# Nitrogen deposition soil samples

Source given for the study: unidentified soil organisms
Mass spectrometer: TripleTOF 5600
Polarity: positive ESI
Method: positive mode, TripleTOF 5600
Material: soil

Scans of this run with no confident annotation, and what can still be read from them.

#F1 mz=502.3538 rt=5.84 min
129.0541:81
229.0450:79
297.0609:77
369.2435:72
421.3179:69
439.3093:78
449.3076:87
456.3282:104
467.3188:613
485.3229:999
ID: C30H48NO5+; most likely C30H44O5 as [M+NH4]+. No structure assigned. Confidence 0.79.
Fragment ions: 485.3229 = C30H45O5+ | 467.3188 = C30H43O4+ | 449.3076 = C30H41O3+ | 369.2435 = C24H33O3+ | 129.0541 = C6H9O3+

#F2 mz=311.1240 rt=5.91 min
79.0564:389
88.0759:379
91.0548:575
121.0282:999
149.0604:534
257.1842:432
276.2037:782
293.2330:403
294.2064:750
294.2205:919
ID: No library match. Formula: undetermined. Small ions: 91.0548 C7H7+, 88.0759 C4H10NO+. Commonly read as 91.0548 (benzyl or tropylium), though other structures fit.

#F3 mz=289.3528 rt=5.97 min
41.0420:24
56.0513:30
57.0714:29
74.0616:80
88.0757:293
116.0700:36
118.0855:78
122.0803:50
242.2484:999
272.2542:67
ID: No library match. Formula: undetermined. Small ions: 88.0757 C4H10NO+, 74.0616 C3H8NO+.

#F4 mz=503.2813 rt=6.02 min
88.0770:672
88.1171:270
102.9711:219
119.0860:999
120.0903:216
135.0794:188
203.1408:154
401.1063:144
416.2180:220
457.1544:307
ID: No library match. Formula: undetermined. Small ions: 119.0860 C9H11+, 88.0770 C4H10NO+.

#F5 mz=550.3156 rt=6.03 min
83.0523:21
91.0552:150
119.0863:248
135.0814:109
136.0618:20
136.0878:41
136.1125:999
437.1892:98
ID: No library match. Formula: undetermined. Small ions: 136.1125 C9H14N+, 119.0863 C9H11+, 91.0552 C7H7+. Commonly read as 91.0552 (benzyl or tropylium), though other structures fit.

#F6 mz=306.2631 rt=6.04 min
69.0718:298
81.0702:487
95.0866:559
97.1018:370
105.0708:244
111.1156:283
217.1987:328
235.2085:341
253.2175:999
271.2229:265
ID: [M+NH4]+ of C16H32O4; a weak lead is 8,16-dihydroxyhexadecanoic acid, O=C(O)CCCCCCC(O)CCCCCCCCO or something close to it. Likely class: Fatty Acyls. Confidence 0.51.
Fragment ions: 253.2175 = C16H29O2+ | 235.2085 = C16H27O+ | 111.1156 = C8H15+ | 105.0708 = C8H9+ | 97.1018 = C7H13+ | 95.0866 = C7H11+ | 81.0702 = C6H9+

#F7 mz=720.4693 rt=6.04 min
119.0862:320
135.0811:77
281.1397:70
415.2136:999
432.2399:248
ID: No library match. Formula candidates: C40H66NO10+ (94% of fragment height). Small ions: 119.0862 C9H11+.

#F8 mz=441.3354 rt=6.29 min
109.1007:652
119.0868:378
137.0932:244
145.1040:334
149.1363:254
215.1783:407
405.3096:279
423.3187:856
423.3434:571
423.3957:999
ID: Best ion formula, uncertain: C29H45O3+. Possibly formed in the source.
